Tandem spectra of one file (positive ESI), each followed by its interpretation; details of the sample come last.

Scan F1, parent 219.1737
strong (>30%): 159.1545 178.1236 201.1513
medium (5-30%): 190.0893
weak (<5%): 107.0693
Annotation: Ion formula C15H23O+; adduct and structure open. A better scan would help confirm this. Some main peaks are unassigned, so the spectrum may be mixed. Retention 856 s.

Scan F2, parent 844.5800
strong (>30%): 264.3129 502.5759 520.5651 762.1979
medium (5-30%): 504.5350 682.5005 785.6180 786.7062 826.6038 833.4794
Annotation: Best ion formula, uncertain: C49H83NO8P+. A better scan would help confirm this. Retention 857 s.

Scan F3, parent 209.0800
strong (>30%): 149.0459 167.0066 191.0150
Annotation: Best ion formula, uncertain: C11H13O4+. Some main peaks are unassigned, so the spectrum may be mixed. Retention 860 s.

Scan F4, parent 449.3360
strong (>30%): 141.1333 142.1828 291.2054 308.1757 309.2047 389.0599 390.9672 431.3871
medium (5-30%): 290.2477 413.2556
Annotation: Ion formula C26H45N2O4+; adduct and structure open. A better scan would help confirm this. Some main peaks are unassigned, so the spectrum may be mixed. Retention 866 s.

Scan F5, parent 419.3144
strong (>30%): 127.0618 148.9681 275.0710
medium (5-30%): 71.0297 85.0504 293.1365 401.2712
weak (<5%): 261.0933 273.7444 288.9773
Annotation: Ion formula C26H43O4+; adduct and structure open. A better scan would help confirm this. Some main peaks are unassigned, so the spectrum may be mixed. Retention 867 s.

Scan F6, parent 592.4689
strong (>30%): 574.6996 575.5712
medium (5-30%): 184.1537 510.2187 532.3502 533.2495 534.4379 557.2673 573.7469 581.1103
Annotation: Ion formula C32H67NO6P+; adduct and structure open. A better scan would help confirm this. Some main peaks are unassigned, so the spectrum may be mixed. Retention 875 s.

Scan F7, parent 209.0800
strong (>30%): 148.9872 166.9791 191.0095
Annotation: Best ion formula, uncertain: C11H13O4+. A better scan would help confirm this. Some main peaks are unassigned, so the spectrum may be mixed. Retention 885 s.

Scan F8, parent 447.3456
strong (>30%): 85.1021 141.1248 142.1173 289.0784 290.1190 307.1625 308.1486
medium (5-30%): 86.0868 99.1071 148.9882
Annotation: Best ion formula, uncertain: C28H47O4+. A better scan would help confirm this. Some main peaks are unassigned, so the spectrum may be mixed. Retention 889 s.

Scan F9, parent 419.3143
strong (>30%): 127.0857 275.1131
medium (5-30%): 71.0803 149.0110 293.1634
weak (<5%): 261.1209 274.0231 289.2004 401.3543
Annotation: Ion formula C26H43O4+; adduct and structure open. A better scan would help confirm this. Some main peaks are unassigned, so the spectrum may be mixed. Retention 892 s.

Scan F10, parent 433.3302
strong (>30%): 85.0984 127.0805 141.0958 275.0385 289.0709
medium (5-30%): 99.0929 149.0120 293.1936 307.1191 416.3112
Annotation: Best ion formula, uncertain: C27H45O4+. A better scan would help confirm this. Some main peaks are unassigned, so the spectrum may be mixed. Retention 897 s.

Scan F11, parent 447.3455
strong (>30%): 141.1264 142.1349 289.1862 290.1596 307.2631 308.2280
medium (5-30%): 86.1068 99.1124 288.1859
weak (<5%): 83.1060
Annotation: Best ion formula, uncertain: C28H47O4+. Some main peaks are unassigned, so the spectrum may be mixed. Retention 910 s.

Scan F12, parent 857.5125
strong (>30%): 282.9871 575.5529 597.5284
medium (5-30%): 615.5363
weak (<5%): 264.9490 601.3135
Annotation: Best ion formula, uncertain: C43H79NaO13P+. A better scan would help confirm this. Retention 917 s.

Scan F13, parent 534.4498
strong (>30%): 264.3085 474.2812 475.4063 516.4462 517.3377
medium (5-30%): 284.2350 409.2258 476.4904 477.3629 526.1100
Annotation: Best ion formula, uncertain: C33H60NO4+. Retention 917 s.

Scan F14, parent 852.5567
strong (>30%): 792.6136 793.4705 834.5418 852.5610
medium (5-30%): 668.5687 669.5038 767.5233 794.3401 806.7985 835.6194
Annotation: Best ion formula, uncertain: C48H79NNaO10+. This ion alone may not settle the call. Retention 920 s.

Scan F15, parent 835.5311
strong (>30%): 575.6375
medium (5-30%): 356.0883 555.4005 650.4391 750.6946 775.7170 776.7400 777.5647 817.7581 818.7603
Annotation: Best ion formula, uncertain: C43H80O13P+. A better scan would help confirm this. Some main peaks are unassigned, so the spectrum may be mixed. Retention 921 s.

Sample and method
Acquired on: LTQ Velos ETD
Run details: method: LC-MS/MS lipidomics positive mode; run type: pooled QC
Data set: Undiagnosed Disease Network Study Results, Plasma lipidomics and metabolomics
